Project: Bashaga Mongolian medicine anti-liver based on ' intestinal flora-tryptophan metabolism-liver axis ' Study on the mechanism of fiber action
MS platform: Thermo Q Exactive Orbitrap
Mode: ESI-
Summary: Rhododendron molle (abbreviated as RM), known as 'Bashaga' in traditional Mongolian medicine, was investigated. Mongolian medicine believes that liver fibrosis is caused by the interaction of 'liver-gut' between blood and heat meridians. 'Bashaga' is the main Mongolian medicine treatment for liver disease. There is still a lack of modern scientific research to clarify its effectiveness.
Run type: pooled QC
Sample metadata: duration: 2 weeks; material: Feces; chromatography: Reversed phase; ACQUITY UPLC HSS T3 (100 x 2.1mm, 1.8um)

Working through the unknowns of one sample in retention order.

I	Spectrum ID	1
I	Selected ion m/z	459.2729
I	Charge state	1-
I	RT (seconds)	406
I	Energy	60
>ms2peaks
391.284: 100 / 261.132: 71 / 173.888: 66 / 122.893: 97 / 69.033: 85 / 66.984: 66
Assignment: Best ion formula, uncertain: C25H40NaO6-. Another ion of the same compound would help confirm this.

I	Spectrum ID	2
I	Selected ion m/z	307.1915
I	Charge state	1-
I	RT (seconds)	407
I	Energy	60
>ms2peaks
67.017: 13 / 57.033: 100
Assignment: Best ion formula, uncertain: C18H27O4-. Another ion of the same compound would help confirm this.

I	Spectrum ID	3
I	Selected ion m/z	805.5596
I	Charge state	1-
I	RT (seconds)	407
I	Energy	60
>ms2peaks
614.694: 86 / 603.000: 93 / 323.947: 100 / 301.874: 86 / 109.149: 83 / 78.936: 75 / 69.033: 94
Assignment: Ion formula C48H78NaO8-; adduct and structure open. Another ion of the same compound would help confirm this. Some main peaks are unassigned, so the spectrum may be mixed.

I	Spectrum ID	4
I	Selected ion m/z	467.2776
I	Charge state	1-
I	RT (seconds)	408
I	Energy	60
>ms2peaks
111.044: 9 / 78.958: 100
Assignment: Best ion formula, uncertain: C22H44O8P-. A better scan would help confirm this.

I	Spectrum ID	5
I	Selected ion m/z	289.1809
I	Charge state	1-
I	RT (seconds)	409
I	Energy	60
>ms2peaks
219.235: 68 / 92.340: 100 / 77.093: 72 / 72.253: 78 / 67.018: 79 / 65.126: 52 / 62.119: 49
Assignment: Best ion formula, uncertain: C18H25O3-. A better scan would help confirm this. Some main peaks are unassigned, so the spectrum may be mixed.

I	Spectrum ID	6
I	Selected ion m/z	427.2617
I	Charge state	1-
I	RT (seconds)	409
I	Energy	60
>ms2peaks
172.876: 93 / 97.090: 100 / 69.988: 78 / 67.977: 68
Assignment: Best ion formula, uncertain: C24H40ClO4-. Another ion of the same compound would help confirm this. Some main peaks are unassigned, so the spectrum may be mixed.

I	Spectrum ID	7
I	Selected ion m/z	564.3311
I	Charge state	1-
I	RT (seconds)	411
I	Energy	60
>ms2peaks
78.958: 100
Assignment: Best ion formula, uncertain: C27H51NO9P-.

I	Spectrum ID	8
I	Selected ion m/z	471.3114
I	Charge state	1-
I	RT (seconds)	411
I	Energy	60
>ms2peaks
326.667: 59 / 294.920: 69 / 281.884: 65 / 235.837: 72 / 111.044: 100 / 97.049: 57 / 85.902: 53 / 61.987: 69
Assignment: Best ion formula, uncertain: C29H43O5-. A better scan would help confirm this. Some main peaks are unassigned, so the spectrum may be mixed.

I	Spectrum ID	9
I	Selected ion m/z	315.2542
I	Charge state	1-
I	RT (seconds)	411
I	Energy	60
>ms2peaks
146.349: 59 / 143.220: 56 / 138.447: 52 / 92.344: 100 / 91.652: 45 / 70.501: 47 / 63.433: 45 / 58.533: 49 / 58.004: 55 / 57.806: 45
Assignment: Ion formula C18H35O4-; adduct and structure open. A better scan would help confirm this. Some main peaks are unassigned, so the spectrum may be mixed.

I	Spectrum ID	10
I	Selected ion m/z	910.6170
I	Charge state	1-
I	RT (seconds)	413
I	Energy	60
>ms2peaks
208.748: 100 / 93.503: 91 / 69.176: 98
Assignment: Best ion formula, uncertain: C50H89NO11P-. A better scan would help confirm this. Some main peaks are unassigned, so the spectrum may be mixed.

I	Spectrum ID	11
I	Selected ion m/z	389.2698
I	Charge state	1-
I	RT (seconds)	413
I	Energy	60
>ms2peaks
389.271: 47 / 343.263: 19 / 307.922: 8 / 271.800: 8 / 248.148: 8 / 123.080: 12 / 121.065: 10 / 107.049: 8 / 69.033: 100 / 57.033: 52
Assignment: Ion formula C24H37O4-; adduct and structure open.

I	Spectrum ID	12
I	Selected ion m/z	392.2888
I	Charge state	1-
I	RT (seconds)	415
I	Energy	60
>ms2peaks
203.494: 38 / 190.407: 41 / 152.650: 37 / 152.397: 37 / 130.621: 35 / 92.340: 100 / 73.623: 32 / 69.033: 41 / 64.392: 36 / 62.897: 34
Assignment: Best ion formula, uncertain: C24H39O4-. The selected precursor is its M+1 isotope peak.

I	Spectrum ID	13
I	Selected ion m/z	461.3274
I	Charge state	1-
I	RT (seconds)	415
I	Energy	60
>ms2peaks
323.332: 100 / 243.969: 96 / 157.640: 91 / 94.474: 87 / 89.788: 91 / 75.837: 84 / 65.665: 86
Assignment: Best ion formula, uncertain: C28H45O5-. A better scan would help confirm this. Some main peaks are unassigned, so the spectrum may be mixed.

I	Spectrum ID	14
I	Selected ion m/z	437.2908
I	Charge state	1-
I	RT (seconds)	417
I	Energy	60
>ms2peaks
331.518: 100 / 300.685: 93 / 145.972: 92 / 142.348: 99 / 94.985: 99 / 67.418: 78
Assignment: Best ion formula, uncertain: C25H41O6-. Some main peaks are unassigned, so the spectrum may be mixed.

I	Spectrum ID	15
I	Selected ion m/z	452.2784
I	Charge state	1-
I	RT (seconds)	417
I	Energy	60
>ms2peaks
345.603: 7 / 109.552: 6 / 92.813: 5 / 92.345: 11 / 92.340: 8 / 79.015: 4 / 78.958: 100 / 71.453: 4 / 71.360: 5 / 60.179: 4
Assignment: Ion formula C21H43NO7P-; adduct and structure open. A better scan would help confirm this.
